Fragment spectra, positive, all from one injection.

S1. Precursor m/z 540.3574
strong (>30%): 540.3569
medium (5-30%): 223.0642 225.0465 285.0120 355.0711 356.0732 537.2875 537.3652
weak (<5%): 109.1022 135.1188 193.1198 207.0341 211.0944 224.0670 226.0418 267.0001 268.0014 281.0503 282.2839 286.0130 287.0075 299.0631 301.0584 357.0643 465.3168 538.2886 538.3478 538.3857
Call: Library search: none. No confident formula. Small ions: 135.1188 C10H15+, 109.1022 C8H13+. tR 542 s.

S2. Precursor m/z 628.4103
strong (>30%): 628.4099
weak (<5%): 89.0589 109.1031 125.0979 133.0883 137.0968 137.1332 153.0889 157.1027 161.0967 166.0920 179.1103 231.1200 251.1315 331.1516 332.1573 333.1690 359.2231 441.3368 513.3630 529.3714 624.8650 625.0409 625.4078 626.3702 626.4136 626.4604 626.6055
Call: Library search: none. No confident formula. Small ions: 157.1027 C12H13+, 137.1332 C10H17+, 109.1031 C8H13+, 89.0589 C4H9O2+. Commonly read as 89.0589 (polyethylene glycol unit), though other structures fit. tR 535 s.

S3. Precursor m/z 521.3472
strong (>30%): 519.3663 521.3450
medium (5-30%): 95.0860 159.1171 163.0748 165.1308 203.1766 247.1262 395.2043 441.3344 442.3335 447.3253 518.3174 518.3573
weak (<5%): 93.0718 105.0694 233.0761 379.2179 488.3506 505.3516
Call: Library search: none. No confident formula. Small ions: 95.0860 C7H11+, 93.0718 C7H9+. tR 524 s.

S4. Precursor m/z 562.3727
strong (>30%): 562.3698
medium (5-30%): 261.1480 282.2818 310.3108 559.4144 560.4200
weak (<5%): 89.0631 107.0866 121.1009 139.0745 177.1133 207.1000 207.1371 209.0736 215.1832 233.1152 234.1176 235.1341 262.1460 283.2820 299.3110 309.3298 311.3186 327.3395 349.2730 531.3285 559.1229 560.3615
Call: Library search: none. No confident formula. Neutral losses: CH5N to 531.3285. Small ions: 107.0866 C8H11+. tR 539 s.

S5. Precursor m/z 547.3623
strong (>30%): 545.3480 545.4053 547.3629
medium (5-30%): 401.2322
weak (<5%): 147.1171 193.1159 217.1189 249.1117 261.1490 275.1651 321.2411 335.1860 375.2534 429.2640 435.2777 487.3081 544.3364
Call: Best ion formula, uncertain: C30H52NaO7+. Another ion of the same compound would help confirm this. tR 514 s.

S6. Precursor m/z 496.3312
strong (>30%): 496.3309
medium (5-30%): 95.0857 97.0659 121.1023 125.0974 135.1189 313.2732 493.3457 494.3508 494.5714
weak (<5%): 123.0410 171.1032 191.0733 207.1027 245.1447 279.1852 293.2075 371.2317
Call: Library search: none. No confident formula. Small ions: 135.1189 C10H15+, 121.1023 C9H13+. tR 543 s.

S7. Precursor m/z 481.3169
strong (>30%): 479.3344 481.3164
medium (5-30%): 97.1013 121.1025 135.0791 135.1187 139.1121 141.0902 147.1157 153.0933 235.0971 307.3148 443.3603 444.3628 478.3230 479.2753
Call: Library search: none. No confident formula. Small ions: 135.1187 C10H15+, 121.1025 C9H13+, 97.1013 C7H13+. tR 524 s.

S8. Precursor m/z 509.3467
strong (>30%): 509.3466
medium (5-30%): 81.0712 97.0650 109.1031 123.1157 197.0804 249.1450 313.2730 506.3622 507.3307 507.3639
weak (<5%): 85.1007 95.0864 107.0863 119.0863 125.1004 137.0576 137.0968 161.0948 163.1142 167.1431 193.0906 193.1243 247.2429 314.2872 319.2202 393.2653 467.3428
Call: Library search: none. No confident formula. Small ions: 119.0863 C9H11+, 109.1031 C8H13+, 107.0863 C8H11+, 95.0864 C7H11+, 85.1007 C6H13+, 81.0712 C6H9+. tR 534 s.

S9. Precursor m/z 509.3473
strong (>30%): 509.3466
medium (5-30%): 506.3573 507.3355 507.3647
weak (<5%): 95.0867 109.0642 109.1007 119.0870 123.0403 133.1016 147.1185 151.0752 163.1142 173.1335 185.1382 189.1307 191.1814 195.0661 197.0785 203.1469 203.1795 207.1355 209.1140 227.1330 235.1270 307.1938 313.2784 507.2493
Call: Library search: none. No confident formula. Small ions: 173.1335 C13H17+, 147.1185 C11H15+, 133.1016 C10H13+, 119.0870 C9H11+, 95.0867 C7H11+. tR 540 s.

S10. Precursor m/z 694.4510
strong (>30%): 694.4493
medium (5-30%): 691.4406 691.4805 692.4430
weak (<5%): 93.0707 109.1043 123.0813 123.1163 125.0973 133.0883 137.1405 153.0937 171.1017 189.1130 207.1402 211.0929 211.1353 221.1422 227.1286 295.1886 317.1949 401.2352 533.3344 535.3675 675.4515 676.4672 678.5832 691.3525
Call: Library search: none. No confident formula. Small ions: 93.0707 C7H9+. tR 531 s.

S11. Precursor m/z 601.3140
strong (>30%): 315.0979 601.3134 [C28H51NaO10P+ (precursor)]
medium (5-30%): 179.0692 [C8H12NaO3+] 259.0352 [C8H13NaO6P+] 316.1012 471.1782 [C20H33NaO9P+] 499.2451 501.2590 527.2392 [C24H41NaO9P+ loss of C4H10O] 545.2533 [C24H43NaO10P+ loss of C4H8] 599.3995
weak (<5%): 215.0466 233.0837 241.0243 260.0380 287.1027 371.1275 415.1190 425.1731 [C19H31NaO7P+] 427.1853 427.3586 [C27H48NaO2+] 443.1815 [C19H33NaO8P+] 445.1944 [C19H35NaO8P+] 472.1797 500.2462 528.2388 546.2539 598.4080
Call: Likely formula C28H51O10P ([M+Na]+, ion C28H51NaO10P+). (p = 0.84). tR 527 s.

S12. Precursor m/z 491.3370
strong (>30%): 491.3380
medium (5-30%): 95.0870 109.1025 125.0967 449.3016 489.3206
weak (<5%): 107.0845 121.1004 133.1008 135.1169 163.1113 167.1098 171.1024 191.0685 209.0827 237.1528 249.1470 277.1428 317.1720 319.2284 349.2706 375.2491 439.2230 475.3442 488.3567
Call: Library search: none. No confident formula. Small ions: 109.1025 C8H13+, 95.0870 C7H11+. tR 517 s.

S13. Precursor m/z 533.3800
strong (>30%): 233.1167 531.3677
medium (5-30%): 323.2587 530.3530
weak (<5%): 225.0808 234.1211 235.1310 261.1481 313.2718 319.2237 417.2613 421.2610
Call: Best ion formula, uncertain: C30H54NaO6+. tR 519 s.

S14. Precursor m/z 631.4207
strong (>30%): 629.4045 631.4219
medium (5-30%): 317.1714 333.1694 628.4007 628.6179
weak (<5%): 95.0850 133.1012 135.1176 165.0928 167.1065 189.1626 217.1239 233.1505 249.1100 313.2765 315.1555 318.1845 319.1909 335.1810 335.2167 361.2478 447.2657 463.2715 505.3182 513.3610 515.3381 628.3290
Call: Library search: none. Candidate ion formulas, none certain: C35H60NaO8+, score 0.14. tR 524 s.

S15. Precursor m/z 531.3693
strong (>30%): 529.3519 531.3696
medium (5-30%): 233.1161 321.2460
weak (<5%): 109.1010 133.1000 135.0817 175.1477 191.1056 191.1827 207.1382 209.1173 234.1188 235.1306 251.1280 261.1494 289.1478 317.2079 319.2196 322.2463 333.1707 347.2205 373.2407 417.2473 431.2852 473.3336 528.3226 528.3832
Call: Best ion formula, uncertain: C30H52NaO6+. This scan alone may not settle the call. tR 507 s.

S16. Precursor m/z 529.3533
strong (>30%): 233.1167 319.2257 529.3528 [C30H50NaO6+ (precursor)]
medium (5-30%): 121.1035 133.1022 [C10H13+] 147.1187 [C11H15+] 201.1629 235.1307 [C12H20NaO3+] 320.2323 323.2563 [C18H36NaO3+] 527.3395
weak (<5%): 97.1021 [C7H13+] 107.0858 [C8H11+] 137.1344 [C10H17+] 163.1121 [C11H15O+] 181.1206 [C9H18NaO2+] 199.1317 [C9H20NaO3+] 231.1001 [C12H16NaO3+] 245.1423 249.1546 321.2389 [C18H34NaO3+] 343.2202 363.2195 [C21H31O5+] 375.2134 [C20H32NaO5+] 417.2678 [C25H37O5+] 429.2632 [C24H38NaO5+] 511.3716 526.3633
Call: Best ion formula, uncertain: C30H50NaO6+. This scan alone may not settle the call. (p = 0.82). tR 516 s.

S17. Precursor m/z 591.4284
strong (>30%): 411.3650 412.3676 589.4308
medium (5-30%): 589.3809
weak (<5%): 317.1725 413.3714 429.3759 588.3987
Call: Likely formula C35H58O7 ([M+H]+, ion C35H59O7+). tR 509 s.

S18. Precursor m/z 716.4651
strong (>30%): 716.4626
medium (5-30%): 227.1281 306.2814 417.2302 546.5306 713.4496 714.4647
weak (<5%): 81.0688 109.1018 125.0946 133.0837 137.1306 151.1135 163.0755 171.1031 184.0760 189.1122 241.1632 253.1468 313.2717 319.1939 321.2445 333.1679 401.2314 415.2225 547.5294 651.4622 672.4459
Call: Best ion formula, uncertain: C34H70NO12S+. This scan alone may not settle the call. tR 532 s.

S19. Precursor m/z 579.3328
strong (>30%): 180.9905 [C4H6O6P+] 235.0025 262.9958 [C8H8O8P+] 577.4063
medium (5-30%): 152.9949 [C3H6O5P+] 162.9804 [C4H4O5P+] 216.9894 [C7H6O6P+] 219.0042 237.0539 244.9889 263.9995 319.0593 375.1191 449.1933 [C20H34O9P+] 537.3770 576.3923
weak (<5%): 149.0984 165.0914 165.1263 193.1204 198.9998 [C4H8O7P+] 236.0050 263.1619 265.0016 281.0061 [C8H10O9P+] 291.0648 347.1251 393.1277
Call: Likely formula C28H51O10P ([M+H]+, ion C28H52O10P+). Another ion of the same compound would help confirm this. (p = 0.79). tR 527 s.

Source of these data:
Sample origin: Homo sapiens
Instrument: maXis
Preparation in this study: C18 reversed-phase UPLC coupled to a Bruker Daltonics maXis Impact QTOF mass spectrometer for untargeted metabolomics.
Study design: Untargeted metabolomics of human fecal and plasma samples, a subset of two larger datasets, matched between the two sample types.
Method: C18 RP-UPLC, Bruker maXis Impact
Data set: ONR Fecal match - ONR Plasma match
